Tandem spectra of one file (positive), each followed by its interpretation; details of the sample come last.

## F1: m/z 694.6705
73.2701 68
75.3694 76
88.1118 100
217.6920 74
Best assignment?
Ion formula C44H88NO4+; adduct and structure open. A better scan would help confirm this. Much of the strong signal is not assigned to this ion. Observed at 21.0 min. Energy setting: 30.

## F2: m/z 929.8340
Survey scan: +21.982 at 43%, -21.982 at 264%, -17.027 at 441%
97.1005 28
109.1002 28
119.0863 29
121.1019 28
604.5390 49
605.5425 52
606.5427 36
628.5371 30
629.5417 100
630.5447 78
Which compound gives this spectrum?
Ion formula C59H110NO6+; adduct and structure open. The selected precursor is its M+1 isotope peak. Observed at 21.0 min. Energy setting: 30.

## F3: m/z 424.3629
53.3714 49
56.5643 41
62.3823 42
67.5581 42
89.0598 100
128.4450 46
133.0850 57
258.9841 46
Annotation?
[M+NH4]+ of C22H46O6; probably Laureth-5, CCCCCCCCCCCCOCCOCCOCCOCCOCCO or a near isomer. Much of the strong signal is not assigned to this ion. Observed at 21.0 min. Energy setting: 30.

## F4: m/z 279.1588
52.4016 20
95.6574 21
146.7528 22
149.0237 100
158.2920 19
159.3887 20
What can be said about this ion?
Ion formula C16H23O4+; adduct and structure open. A better scan would help confirm this. Observed at 21.0 min. Energy setting: 30.

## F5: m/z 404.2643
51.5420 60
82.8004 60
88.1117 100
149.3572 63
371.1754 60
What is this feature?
Ion formula probably C20H38NO7+. A better scan would help confirm this. Much of the strong signal is not assigned to this ion. Observed at 21.0 min. Energy setting: 30.

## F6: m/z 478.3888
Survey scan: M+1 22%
58.5515 3
88.1118 100 C5H14N+
102.1273 5 C6H16N+
153.4409 2
193.5263 2
355.6467 3
Annotation?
Ion formula C29H52NO4+; adduct and structure open. Observed at 21.0 min. Energy setting: 30.

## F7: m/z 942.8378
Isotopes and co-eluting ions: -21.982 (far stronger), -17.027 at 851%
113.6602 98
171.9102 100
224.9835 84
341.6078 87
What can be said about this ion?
Ion formula probably C60H110NO6+. The selected precursor is its M+2 isotope peak. Observed at 21.0 min. Energy setting: 30.

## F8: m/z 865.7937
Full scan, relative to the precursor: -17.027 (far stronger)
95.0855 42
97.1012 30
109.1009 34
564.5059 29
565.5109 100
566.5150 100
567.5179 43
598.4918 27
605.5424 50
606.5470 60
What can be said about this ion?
Ion formula probably C53H105N2O6+. This ion alone may not settle the call. Observed at 21.0 min. Energy setting: 30.

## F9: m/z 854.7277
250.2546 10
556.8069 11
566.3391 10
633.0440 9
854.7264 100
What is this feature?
Ion formula probably C53H98NaO6+. The selected precursor is its M+1 isotope peak. Observed at 21.0 min. Energy setting: 30.

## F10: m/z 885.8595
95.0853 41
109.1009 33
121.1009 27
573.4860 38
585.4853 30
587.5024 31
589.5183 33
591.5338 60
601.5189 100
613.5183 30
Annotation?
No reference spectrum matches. Formula: undetermined. By mass alone: 121.1009 C9H13+, 109.1009 C8H13+, 95.0853 C7H11+. Observed at 21.0 min. Energy setting: 30.

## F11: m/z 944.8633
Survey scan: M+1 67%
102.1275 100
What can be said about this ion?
Ion formula probably C60H114NO6+. Observed at 21.0 min. Energy setting: 30.

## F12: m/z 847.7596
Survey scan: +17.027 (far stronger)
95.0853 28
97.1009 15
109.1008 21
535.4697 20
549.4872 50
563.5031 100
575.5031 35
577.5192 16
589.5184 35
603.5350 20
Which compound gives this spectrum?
Ion formula probably C53H100NO6+. Observed at 21.0 min. Energy setting: 30.

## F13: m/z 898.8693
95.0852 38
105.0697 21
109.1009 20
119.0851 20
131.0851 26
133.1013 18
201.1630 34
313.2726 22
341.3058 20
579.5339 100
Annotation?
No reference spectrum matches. Formula: undetermined. By mass alone: 133.1013 C10H13+, 131.0851 C10H11+, 119.0851 C9H11+, 109.1009 C8H13+, 105.0697 C8H9+, 95.0852 C7H11+. The spectrum may be mixed. Observed at 21.0 min. Energy setting: 30.

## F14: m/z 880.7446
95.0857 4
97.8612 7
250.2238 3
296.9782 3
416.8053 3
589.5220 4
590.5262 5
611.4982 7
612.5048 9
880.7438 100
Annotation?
Ion formula probably C55H100NaO6+. The selected precursor is its M+1 isotope peak. The spectrum may be mixed. Observed at 21.0 min. Energy setting: 30.

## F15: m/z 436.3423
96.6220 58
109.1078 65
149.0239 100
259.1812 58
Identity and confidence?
Ion formula C26H46NO4+; adduct and structure open. A better scan would help confirm this. Much of the strong signal is not assigned to this ion. Observed at 21.0 min. Energy setting: 30.

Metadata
Species: Caenorhabditis elegans
Acquired on: Thermo Orbitrap ID-X Tribrid
Genotype: wild type
Material: whole worms (day 1 adults)
Time: day 1 adult
Medium: NGM plates with OP50, 51 mM NaCl
Method: positive mode lipidomics, C18
This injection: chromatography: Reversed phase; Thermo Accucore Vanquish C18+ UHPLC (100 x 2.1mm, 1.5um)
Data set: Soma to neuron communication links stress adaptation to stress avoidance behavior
